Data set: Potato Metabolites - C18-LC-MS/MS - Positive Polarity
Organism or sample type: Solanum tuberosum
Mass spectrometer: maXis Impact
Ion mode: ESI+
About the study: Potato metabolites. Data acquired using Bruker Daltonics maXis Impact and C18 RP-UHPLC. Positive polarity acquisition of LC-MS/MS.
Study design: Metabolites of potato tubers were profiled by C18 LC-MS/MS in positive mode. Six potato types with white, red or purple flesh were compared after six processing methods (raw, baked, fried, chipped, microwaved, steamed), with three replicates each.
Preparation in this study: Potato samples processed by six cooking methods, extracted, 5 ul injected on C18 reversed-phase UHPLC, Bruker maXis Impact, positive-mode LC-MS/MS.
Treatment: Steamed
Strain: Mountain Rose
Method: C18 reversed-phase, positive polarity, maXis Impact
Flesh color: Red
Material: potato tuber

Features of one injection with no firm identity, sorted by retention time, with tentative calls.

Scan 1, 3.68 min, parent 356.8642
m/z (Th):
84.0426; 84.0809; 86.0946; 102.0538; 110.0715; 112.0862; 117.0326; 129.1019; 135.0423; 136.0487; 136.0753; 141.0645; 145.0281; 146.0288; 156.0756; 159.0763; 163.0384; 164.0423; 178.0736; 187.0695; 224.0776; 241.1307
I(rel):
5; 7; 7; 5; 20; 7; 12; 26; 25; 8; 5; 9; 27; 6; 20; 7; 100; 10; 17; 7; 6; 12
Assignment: Small ions: 156.0756 C6H10N3O2+, 112.0862 C5H10N3+, 84.0809 C5H10N+.

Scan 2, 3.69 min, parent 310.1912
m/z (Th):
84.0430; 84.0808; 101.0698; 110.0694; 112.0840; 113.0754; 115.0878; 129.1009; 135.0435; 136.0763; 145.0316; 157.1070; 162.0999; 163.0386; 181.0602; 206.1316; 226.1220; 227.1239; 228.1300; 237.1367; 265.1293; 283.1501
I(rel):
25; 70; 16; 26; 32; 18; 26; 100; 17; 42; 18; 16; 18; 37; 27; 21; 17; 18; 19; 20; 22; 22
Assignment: Small ions: 136.0763 C8H10NO+, 84.0808 C5H10N+.

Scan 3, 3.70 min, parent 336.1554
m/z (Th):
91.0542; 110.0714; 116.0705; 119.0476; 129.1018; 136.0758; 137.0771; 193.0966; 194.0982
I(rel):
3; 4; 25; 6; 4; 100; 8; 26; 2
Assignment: [M+H]+ of C16H21N3O5; a weak lead is Gly-Tyr-Pro, NCC(=O)NC(Cc1ccc(O)cc1)C(=O)N1CCCC1C(=O)O or something close to it. Class: Carboxylic acids and derivatives.
Ranked candidates for C16H21N3O5 [M+H]+: Gly-Tyr-Pro, NCC(=O)NC(Cc1ccc(O)cc1)C(=O)N1CCCC1C(=O)O, p=43%; Tyr-Gly-Pro, NC(Cc1ccc(O)cc1)C(=O)NCC(=O)N1CCCC1C(=O)O, p=5%; other, p=52%
Annotated peaks: 193.0966 C10H13N2O2+; 136.0758 C8H10NO+; 116.0705 C5H10NO2+

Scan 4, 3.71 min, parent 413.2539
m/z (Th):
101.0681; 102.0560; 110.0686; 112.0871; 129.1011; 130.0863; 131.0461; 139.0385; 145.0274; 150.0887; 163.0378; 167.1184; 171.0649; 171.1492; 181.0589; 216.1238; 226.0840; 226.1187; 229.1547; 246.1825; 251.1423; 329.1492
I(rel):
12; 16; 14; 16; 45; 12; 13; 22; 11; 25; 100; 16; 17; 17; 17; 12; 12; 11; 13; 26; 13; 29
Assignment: Small ions: 171.1492 C9H19N2O+, 167.1184 C9H15N2O+, 130.0863 C6H12NO2+.

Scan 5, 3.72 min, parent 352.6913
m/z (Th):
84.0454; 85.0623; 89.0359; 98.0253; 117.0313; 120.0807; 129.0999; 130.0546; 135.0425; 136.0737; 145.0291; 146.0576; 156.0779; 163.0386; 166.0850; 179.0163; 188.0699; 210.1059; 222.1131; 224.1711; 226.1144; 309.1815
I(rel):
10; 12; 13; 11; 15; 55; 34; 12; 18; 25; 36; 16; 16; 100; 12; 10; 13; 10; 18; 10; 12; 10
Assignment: No confident match or formula.

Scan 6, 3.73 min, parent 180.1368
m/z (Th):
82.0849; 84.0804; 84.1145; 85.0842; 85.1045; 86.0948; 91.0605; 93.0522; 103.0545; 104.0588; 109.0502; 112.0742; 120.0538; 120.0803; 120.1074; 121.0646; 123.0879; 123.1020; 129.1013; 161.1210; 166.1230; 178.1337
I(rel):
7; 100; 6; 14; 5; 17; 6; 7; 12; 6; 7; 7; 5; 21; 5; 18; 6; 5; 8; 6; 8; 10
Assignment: Small ions: 166.1230 C10H16NO+, 84.0804 C5H10N+.

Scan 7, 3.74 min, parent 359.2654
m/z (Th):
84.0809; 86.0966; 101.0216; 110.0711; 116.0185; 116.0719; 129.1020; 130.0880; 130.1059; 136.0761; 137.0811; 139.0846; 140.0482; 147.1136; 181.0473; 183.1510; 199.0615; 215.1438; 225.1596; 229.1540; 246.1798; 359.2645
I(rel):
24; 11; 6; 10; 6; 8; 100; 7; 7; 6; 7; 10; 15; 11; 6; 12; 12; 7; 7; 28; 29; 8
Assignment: Ion formula C17H35N4O4+; adduct and structure open.
Ranked candidates for C17H34N4O4 [M+H]+: Lys-Val-Leu, CC(C)CC(NC(=O)C(NC(=O)C(N)CCCCN)C(C)C)C(=O)O, p=15%; Lys-Ile-Val, CCC(C)C(NC(=O)C(N)CCCCN)C(=O)NC(C(=O)O)C(C)C, p=4%; Val-Lys-Ile, CCC(C)C(NC(=O)C(CCCCN)NC(=O)C(N)C(C)C)C(=O)O, p=4%; Ile-Lys-Val, CCC(C)C(N)C(=O)NC(CCCCN)C(=O)NC(C(=O)O)C(C)C, p=3%; other, p=74%
Annotated peaks: 359.2645 C17H35N4O4+ precursor; 246.1798 C11H24N3O3+; 229.1540 C11H21N2O3+; 225.1596 C12H21N2O2+; 215.1438 C15H19O+; 136.0761 C8H10NO+; 110.0711 C5H8N3+; 86.0966 C5H12N+; 84.0809 C5H10N+

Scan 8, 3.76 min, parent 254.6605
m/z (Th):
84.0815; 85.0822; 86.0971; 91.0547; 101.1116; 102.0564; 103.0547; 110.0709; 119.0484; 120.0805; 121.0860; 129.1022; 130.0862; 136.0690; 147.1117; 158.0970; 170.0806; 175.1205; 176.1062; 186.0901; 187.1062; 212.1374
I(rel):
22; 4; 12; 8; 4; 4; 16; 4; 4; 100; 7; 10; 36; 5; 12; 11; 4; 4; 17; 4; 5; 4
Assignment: No confident match or formula.

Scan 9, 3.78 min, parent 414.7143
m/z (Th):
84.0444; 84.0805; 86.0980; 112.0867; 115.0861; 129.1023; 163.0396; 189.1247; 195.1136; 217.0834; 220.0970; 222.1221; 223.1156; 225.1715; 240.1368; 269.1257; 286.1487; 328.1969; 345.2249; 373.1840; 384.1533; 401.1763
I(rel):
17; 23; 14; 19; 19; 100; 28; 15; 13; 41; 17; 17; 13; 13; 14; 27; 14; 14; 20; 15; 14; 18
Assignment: Small ions: 115.0861 C5H11N2O+, 84.0805 C5H10N+, 84.0444 C4H6NO+.

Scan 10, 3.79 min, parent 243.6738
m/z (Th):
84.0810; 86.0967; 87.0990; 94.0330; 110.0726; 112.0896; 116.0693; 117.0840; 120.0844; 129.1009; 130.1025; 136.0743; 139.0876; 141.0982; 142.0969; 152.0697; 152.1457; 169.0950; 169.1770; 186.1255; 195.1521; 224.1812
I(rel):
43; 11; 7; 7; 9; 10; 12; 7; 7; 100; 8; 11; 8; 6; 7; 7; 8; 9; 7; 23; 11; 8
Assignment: No annotation.

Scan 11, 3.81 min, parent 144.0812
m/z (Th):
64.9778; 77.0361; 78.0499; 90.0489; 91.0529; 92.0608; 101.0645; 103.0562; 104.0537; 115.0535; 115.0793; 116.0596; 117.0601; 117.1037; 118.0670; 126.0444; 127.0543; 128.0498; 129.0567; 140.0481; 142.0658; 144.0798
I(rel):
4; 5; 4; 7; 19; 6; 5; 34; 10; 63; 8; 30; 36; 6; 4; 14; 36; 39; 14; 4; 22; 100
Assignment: Ion formula C10H10N+; adduct and structure open. A better scan would help confirm this.

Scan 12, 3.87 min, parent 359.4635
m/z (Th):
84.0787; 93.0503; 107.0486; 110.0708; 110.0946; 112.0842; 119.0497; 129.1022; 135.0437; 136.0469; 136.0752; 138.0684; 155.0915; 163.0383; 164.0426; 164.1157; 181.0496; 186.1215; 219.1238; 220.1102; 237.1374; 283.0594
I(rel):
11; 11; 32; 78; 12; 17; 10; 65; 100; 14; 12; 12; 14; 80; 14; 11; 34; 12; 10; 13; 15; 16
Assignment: Small ions: 110.0708 C5H8N3+.

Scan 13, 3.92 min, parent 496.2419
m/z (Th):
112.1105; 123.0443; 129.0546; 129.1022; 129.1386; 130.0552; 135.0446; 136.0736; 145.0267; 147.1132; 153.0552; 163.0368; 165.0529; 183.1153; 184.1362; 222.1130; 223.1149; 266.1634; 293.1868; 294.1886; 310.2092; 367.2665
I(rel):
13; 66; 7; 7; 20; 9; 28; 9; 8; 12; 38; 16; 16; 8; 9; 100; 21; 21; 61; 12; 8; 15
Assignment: [M+Na]+ of C25H35N3O6; a weak lead is Di-dihydrocaffeoyl spermidine, O=C(CCc1ccc(O)c(O)c1)NCCCCNCCCNC(=O)CCc1ccc(O)c(O)c1 or something close to it.
Ranked candidates for C25H35N3O6 [M+Na]+: Di-dihydrocaffeoyl spermidine, O=C(CCc1ccc(O)c(O)c1)NCCCCNCCCNC(=O)CCc1ccc(O)c(O)c1, p=45%; other, p=55%
Annotated peaks: 310.2092 C14H29N3NaO3+; 222.1130 C12H16NO3+; 163.0368 C7H8NaO3+; 153.0552 C8H9O3+; 147.1132 C6H15N2O2+; 136.0736 C6H11NNaO+; 135.0446 C8H7O2+; 129.1386 C7H17N2+; 129.0546 C6H9O3+; 123.0443 C7H7O2+

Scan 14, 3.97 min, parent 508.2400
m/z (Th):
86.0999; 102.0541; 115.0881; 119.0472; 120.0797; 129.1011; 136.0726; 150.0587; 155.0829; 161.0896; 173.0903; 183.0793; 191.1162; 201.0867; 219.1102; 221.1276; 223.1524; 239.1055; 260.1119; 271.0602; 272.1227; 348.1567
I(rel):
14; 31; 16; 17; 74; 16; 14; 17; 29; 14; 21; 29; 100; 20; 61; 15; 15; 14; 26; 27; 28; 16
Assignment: Small ions: 102.0541 C4H8NO2+.

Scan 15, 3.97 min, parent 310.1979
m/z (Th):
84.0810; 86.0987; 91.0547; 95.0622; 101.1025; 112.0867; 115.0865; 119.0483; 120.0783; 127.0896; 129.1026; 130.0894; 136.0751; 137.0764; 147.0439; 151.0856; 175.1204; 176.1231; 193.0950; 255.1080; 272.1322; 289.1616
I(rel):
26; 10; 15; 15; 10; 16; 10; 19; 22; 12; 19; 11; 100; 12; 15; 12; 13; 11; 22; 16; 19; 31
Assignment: Small ions: 115.0865 C5H11N2O+, 91.0547 C7H7+, 84.0810 C5H10N+.

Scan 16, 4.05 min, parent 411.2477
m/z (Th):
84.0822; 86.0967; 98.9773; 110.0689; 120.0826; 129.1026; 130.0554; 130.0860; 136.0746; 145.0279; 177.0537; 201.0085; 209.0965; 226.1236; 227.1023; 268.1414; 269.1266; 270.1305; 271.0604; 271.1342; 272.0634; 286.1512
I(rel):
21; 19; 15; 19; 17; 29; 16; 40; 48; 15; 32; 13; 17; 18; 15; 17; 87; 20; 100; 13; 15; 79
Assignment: Small ions: 86.0967 C5H12N+.

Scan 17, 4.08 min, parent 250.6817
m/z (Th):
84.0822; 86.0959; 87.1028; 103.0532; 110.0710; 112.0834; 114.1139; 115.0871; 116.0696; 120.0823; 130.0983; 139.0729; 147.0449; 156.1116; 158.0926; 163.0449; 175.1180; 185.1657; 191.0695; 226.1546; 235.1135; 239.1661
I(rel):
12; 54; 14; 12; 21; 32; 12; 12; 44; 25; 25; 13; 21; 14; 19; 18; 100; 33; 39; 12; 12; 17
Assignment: Not annotated.

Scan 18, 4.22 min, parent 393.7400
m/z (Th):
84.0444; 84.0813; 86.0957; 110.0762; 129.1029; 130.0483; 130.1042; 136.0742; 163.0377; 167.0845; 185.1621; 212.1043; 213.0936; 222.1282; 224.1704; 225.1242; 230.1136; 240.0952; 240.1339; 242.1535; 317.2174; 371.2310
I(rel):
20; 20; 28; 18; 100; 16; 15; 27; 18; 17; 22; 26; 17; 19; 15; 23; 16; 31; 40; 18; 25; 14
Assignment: Small ions: 86.0957 C5H12N+, 84.0813 C5H10N+, 84.0444 C4H6NO+.

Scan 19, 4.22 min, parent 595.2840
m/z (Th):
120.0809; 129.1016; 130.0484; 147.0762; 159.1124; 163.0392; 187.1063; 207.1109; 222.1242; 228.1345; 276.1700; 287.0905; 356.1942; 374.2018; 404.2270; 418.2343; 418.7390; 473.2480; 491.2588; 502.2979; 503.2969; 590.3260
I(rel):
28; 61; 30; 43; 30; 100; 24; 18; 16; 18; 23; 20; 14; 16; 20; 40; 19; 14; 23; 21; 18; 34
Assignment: Small ions: 147.0762 C5H11N2O3+.

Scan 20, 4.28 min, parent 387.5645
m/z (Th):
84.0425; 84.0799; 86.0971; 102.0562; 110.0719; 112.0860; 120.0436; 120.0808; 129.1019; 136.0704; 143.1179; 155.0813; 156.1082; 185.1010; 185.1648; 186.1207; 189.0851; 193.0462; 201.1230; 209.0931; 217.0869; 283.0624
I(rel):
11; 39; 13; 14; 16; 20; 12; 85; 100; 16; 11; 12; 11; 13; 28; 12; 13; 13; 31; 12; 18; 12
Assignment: Small ions: 143.1179 C7H15N2O+, 112.0860 C5H10N3+, 86.0971 C5H12N+, 84.0799 C5H10N+.

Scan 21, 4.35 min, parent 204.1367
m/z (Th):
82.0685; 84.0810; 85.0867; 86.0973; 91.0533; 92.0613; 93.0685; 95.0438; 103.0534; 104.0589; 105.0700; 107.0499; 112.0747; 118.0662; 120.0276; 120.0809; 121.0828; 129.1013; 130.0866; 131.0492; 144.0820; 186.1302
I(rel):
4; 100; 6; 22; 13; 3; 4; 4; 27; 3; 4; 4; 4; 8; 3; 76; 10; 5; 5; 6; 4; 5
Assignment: Small ions: 103.0534 C8H7+, 91.0533 C7H7+, 84.0810 C5H10N+.

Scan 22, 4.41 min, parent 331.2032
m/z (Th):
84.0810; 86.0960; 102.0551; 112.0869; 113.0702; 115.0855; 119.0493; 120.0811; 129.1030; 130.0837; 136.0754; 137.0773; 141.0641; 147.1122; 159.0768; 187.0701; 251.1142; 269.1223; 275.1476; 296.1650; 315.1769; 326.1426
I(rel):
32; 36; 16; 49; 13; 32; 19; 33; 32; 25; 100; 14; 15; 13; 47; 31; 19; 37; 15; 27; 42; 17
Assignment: Losses from the precursor: H2O + NH3 to 296.1650. Small ions: 147.1122 C6H15N2O2+, 115.0855 C5H11N2O+, 113.0702 C5H9N2O+, 102.0551 C4H8NO2+, 86.0960 C5H12N+, 84.0810 C5H10N+.
